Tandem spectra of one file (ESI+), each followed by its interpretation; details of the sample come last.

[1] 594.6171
strong (>30%): 594.616 [precursor]
medium (5-30%): 239.236 [C16H31O+] 267.268 [C18H35O+] 295.299 [C20H39O+] 310.308 [C20H40NO+] 311.313 323.330 [C22H43O+]
weak (<5%): 95.085 [C7H11+] 97.101 109.101 [C8H13+] 123.116 [C9H15+] 300.325 [C19H42NO+] 309.326 327.336 328.338 576.607 [C39H78NO+ (loss of H2O)]
Interpretation: Likely formula C39H79NO2 ([M+H]+, ion C39H80NO2+). This scan alone may not settle the call. RT = 64.5 min

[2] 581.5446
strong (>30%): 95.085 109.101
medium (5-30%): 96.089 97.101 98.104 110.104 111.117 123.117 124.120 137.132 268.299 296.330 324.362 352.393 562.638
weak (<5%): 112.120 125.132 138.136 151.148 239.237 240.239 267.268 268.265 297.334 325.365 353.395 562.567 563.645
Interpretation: Small ions: 137.132 C10H17+, 123.117 C9H15+, 111.117 C8H15+, 109.101 C8H13+, 97.101 C7H13+, 95.085 C7H11+. Formula: undetermined. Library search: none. RT = 64.0 min

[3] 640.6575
strong (>30%): 384.383 [C24H50NO2+] 440.445 [C28H58NO2+] 454.461 [C29H60NO2+] 640.660 [precursor]
medium (5-30%): 296.330 [C20H42N+] 338.377 [C23H48N+] 352.393 [C24H50N+] 394.440 [C27H56N+] 398.398 [C25H52NO2+] 408.456 [C28H58N+] 412.414 [C26H54NO2+] 468.476 [C30H62NO2+] 594.617 [C39H80NO2+ (loss of C2H6O)] 606.653 622.649 [C41H84NO2+ (loss of H2O)]
weak (<5%): 100.112 [C6H14N+] 103.099 299.317 311.294 [C20H39O2+] 312.325 [C20H42NO+] 368.388 [C24H50NO+] 426.429 [C27H56NO2+] 482.491 [C31H64NO2+] 496.507 [C32H66NO2+] 524.538 [C34H70NO2+] 552.570 [C36H74NO2+ (loss of C5H12O)] 566.586 [C37H76NO2+ (loss of C4H10O)] 580.600 [C38H78NO2+ (loss of C3H8O)]
Interpretation: Ion formula probably C41H86NO3+. RT = 64.8 min

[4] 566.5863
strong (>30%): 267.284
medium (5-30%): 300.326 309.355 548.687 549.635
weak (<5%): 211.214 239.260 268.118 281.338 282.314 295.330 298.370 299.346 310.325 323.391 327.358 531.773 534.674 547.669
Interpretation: Ion formula C37H76NO2+; adduct and structure open. This scan alone may not settle the call. Some main peaks are unassigned, so the spectrum may be mixed. RT = 64.2 min

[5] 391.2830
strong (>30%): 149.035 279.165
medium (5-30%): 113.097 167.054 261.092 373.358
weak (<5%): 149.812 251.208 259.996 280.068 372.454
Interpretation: Ion formula probably C24H39O4+. This scan alone may not settle the call. Some main peaks are unassigned, so the spectrum may be mixed. RT = 64.7 min

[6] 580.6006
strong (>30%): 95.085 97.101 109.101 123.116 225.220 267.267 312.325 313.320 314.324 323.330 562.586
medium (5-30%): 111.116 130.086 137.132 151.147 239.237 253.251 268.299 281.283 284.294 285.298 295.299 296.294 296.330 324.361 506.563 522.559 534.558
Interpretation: Losses from the precursor: C2H6O to 534.558. Small ions: 151.147 C11H19+, 137.132 C10H17+, 123.116 C9H15+, 111.116 C8H15+, 109.101 C8H13+, 97.101 C7H13+, 95.085 C7H11+. Formula: undetermined. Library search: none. RT = 64.7 min

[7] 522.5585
strong (>30%): 522.557 [precursor]
medium (5-30%): 256.263 [C16H34NO+] 270.278 [C17H36NO+] 284.294 [C18H38NO+]
weak (<5%): 95.085 268.299 [C18H38N+] 294.315 [C20H40N+] 504.552 [C35H70N+ (loss of H2O)]
Interpretation: Tentatively N-heptadecyloctadecanamide, CCCCCCCCCCCCCCCCCNC(=O)CCCCCCCCCCCCCCCCC or a related isomer (C35H71NO, [M+H]+). RT = 64.7 min.
Structure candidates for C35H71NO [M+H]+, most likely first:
  23% N-heptadecyloctadecanamide, CCCCCCCCCCCCCCCCCNC(=O)CCCCCCCCCCCCCCCCC
  13% CCCCCCCCCCCCCCCCCCCNC(=O)CCCCCCCCCCCCCCC (in silico)
  3% N-octadecylheptadecanamide, CCCCCCCCCCCCCCCCCCNC(=O)CCCCCCCCCCCCCCCC
  61% something else

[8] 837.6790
strong (>30%): 146.981 [C2H5NaO4P+] 654.614
medium (5-30%): 184.073 614.621 778.605 [C44H86NNaO6P+ (loss of C3H9N)] 837.683 [precursor]
weak (<5%): 185.076 264.267 392.388 632.631
Interpretation: Probably SM 42:1;O2, C47H95N2O6P, as [M+Na]+. RT = 64.3 min

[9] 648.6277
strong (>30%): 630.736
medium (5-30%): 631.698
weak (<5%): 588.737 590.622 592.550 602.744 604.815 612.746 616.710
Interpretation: Ion formula probably C42H82NO3+. Some main peaks are unassigned, so the spectrum may be mixed. RT = 64.1 min

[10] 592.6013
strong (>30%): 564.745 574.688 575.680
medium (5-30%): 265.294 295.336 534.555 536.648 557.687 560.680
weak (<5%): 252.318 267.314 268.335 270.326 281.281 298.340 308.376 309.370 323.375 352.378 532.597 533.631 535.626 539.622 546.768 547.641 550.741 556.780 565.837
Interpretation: Ion formula C39H78NO2+; adduct and structure open. This scan alone may not settle the call. RT = 64.5 min

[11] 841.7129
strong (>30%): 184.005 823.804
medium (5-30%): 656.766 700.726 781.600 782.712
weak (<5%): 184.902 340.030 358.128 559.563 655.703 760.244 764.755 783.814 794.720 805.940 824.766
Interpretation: Ion formula C49H98N2O6P+; adduct and structure open. This scan alone may not settle the call. RT = 64.1 min

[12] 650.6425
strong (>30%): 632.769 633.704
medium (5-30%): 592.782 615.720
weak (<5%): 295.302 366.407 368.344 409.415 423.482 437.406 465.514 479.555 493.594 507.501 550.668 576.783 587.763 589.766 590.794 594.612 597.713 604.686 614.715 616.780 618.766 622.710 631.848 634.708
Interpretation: Ion formula C42H84NO3+; adduct and structure open. This scan alone may not settle the call. Some main peaks are unassigned, so the spectrum may be mixed. RT = 64.0 min

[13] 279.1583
strong (>30%): 149.023 [C8H5O3+]
Interpretation: Ion formula probably C16H23O4+. This scan alone may not settle the call. RT = 64.5 min.
Structure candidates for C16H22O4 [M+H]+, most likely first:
  20% Diisobutyl phthalate, CC(C)COC(=O)c1ccccc1C(=O)OCC(C)C
  3% Dibutyl phthalate, CCCCOC(=O)c1ccccc1C(=O)OCCCC
  3% Octyl hydrogen phthalate, CCCCCCCCOC(=O)c1ccccc1C(=O)O
  74% something else

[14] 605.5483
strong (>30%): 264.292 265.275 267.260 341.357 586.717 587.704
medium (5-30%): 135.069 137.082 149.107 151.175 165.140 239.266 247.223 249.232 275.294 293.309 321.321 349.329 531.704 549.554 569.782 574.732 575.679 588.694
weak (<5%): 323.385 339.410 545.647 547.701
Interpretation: Ion formula C39H73O4+; adduct and structure open. This scan alone may not settle the call. RT = 63.9 min

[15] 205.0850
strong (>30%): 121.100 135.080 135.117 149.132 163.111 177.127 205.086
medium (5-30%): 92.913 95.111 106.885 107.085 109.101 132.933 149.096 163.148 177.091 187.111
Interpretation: Ion formula probably C12H13O3+. This scan alone may not settle the call. RT = 64.8 min

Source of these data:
Source: Homo sapiens
Acquired on: LTQ Orbitrap Velos
Treatment: mock infection (control)
Time: 36 h
Method: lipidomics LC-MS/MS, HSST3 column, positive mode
Material: primary lung fibroblasts
Project: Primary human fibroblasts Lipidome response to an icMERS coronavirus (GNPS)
